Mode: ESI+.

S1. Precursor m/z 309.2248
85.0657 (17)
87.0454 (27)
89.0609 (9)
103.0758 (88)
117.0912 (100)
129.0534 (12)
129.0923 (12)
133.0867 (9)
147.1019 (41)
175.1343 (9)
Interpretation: By mass alone: 89.0609 C4H9O2+, 87.0454 C4H7O2+. Candidate ion formulas, none certain: C15H33O6+ 0.16. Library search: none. Retention time: 3.0 min.

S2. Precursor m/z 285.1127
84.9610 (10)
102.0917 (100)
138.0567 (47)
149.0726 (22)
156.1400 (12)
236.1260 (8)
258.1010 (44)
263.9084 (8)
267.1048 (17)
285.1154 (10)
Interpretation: Precursor loses H2O to 267.1048, HCN to 258.1010. No formula scored well. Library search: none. Retention time: 3.0 min.

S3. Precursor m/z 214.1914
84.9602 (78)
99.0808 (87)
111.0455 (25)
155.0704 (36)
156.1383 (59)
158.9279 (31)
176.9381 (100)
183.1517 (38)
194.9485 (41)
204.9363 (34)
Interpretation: No formula scored well. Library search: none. Retention time: 3.1 min.

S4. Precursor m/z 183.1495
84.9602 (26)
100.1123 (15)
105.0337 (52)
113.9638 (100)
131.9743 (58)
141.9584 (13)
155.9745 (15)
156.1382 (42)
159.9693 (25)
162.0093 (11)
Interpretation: Best ion formula, uncertain: C10H19N2O+. The call may need more than this one scan. Much of the strong signal is not assigned to this ion. Retention time: 3.8 min.

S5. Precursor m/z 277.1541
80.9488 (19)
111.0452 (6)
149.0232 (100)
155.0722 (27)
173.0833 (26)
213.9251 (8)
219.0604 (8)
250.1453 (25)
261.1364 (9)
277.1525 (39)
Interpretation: Precursor loses HCN to 250.1453. Candidate ion formulas, none certain: C15H21N2O3+ 0.76. If right, neutral C15H20N2O3, [M+H]+. Under C15H21N2O3+: fragment formulas: 250.1453 C14H20NO3+, 155.0722 C8H11O3+, 149.0232 C8H5O3+, 111.0452 C6H7O2+. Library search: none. Retention time: 4.0 min.

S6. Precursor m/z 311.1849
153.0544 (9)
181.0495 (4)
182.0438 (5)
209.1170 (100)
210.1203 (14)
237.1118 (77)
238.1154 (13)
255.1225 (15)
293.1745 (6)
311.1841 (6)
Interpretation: Ion C17H27O5+, likely [M+H]+ of C17H26O5; structure open. Confidence 0.86. Retention time: 5.0 min.
Annotated peaks: 153.0544 = C8H9O3+ | 181.0495 = C9H9O4+ | 209.1170 = C12H17O3+ | 237.1118 = C13H17O4+ | 255.1225 = C13H19O5+ | 293.1745 = C17H25O4+ | 311.1841 = precursor

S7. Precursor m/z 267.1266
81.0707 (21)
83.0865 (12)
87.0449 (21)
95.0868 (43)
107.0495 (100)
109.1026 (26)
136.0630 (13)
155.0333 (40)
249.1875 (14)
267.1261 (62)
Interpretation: By mass alone: 109.1026 C8H13+, 95.0868 C7H11+, 87.0449 C4H7O2+, 83.0865 C6H11+, 81.0707 C6H9+. No formula scored well. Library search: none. Retention time: 5.1 min.

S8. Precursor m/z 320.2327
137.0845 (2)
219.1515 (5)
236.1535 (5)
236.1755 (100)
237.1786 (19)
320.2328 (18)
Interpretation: Candidate ion formulas, none certain: C18H30N3O2+ 0.39. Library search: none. Retention time: 5.1 min.

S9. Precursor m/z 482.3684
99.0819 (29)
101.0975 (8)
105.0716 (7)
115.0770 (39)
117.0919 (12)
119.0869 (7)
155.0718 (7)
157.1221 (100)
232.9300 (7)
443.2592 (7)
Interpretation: Ion C24H52NO8+, likely [M+NH4]+ of C24H48O8; structure open. Class: Organooxygen compounds. Confidence 0.85. Retention time: 5.3 min.
Annotated peaks: 99.0819 = C6H11O+ | 101.0975 = C6H13O+ | 105.0716 = C8H9+ | 115.0770 = C6H11O2+ | 117.0919 = C6H13O2+ | 119.0869 = C9H11+ | 155.0718 = C8H11O3+ | 157.1221 = C9H17O2+
Candidates for C24H48O8 [M+NH4]+, with the chance of each: C=CCOCC(C)OCC(C)OCC(C)OCC(C)OCC(C)OCC(C)OCC(C)O (in silico), p=0.18 | C=CCOC(C)COC(C)COC(C)COC(C)COC(C)COC(C)COC(C)CO (in silico), p=0.03 | not listed, p=0.79

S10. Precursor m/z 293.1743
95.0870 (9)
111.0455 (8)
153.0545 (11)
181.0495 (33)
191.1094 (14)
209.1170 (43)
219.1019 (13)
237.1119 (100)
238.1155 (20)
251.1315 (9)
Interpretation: Ion C17H25O4+, likely [M+H]+ of C17H24O4; structure open. Confidence 0.80. Retention time: 6.4 min.
Annotated peaks: 95.0870 = C7H11+ | 111.0455 = C6H7O2+ | 153.0545 = C8H9O3+ | 181.0495 = C9H9O4+ | 191.1094 = C12H15O2+ | 209.1170 = C12H17O3+ | 219.1019 = C13H15O3+ | 237.1119 = C13H17O4+ | 251.1315 = C14H19O4+

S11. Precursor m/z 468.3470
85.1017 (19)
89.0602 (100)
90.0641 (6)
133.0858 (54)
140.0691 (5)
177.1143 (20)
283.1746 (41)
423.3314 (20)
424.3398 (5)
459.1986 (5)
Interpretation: By mass alone: 89.0602 C4H9O2+, 85.1017 C6H13+. Often a marker: 89.0602 (polyethylene glycol unit); isomers are possible. No formula scored well. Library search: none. Retention time: 6.9 min.

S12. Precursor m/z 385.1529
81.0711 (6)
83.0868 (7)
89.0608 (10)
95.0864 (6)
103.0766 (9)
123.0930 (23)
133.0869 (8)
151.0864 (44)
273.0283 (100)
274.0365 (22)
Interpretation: [M+Na]+ of C20H27O4P; a weak lead is 2-Ethylhexyl diphenyl phosphate, CCCCC(CC)COP(=O)(Oc1ccccc1)Oc1ccccc1 or something close to it. Confidence 0.57. Retention time: 7.5 min.
Annotated peaks: 81.0711 = C6H9+ | 83.0868 = C6H11+ | 95.0864 = C7H11+ | 273.0283 = C12H11NaO4P+
Candidates for C20H27O4P [M+Na]+, with the chance of each: 2-Ethylhexyl diphenyl phosphate, CCCCC(CC)COP(=O)(Oc1ccccc1)Oc1ccccc1, p=0.43 | not listed, p=0.57

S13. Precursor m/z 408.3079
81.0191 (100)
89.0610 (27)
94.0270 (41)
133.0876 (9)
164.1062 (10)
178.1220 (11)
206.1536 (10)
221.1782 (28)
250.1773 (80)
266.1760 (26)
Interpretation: By mass alone: 89.0610 C4H9O2+. Often a marker: 89.0610 (polyethylene glycol unit); isomers are possible. No formula scored well. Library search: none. Retention time: 8.3 min.

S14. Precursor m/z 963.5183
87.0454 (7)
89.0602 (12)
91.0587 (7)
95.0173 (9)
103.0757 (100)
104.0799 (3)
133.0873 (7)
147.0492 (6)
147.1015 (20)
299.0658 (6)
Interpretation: By mass alone: 89.0602 C4H9O2+, 87.0454 C4H7O2+. No formula scored well. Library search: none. Retention time: 9.7 min.

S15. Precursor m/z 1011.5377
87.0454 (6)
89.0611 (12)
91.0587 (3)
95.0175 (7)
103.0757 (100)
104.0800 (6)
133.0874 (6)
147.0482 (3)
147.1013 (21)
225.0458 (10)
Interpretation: By mass alone: 89.0611 C4H9O2+, 87.0454 C4H7O2+. No formula scored well. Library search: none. Retention time: 10.0 min.

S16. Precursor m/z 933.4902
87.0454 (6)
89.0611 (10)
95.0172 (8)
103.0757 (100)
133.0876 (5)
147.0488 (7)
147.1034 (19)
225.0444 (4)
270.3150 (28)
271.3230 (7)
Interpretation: By mass alone: 89.0611 C4H9O2+, 87.0454 C4H7O2+. No formula scored well. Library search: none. Retention time: 10.2 min.

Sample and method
Source: Homo sapiens
Acquired on: Q Exactive
Study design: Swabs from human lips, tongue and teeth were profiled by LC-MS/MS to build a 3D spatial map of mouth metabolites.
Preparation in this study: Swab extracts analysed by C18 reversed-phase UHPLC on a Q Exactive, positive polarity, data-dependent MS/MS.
Method: C18 RP-UHPLC, Q Exactive, positive mode
Material: mouth swab
Title: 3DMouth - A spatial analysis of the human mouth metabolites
Keywords: Human, Swab, Mouth, Teeth
